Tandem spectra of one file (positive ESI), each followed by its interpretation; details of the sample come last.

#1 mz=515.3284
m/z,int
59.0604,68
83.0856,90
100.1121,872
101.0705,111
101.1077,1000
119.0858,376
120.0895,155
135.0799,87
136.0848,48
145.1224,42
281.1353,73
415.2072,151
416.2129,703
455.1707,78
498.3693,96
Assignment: By mass alone: 119.0858 C9H11+, 101.1077 C5H13N2+, 101.0705 C4H9N2O+, 100.1121 C6H14N+, 83.0856 C6H11+, 59.0604 C2H7N2+. RT 0.6 min.

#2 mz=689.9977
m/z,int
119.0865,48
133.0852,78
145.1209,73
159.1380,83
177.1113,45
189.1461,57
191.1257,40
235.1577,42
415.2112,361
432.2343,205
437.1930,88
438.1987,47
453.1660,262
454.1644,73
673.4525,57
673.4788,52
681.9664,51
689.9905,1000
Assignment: By mass alone: 119.0865 C9H11+. RT 0.7 min.

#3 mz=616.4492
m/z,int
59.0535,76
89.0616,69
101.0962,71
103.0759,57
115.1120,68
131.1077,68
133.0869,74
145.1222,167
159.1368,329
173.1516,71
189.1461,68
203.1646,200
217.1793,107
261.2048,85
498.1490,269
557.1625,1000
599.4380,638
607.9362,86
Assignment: By mass alone: 131.1077 C7H15O2+, 103.0759 C5H11O2+. RT 0.7 min.

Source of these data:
Sample origin: Homo sapiens
Method: positive mode
Clinical group: Sudden Infant Death Syndrome
Material: postmortem serum
Study: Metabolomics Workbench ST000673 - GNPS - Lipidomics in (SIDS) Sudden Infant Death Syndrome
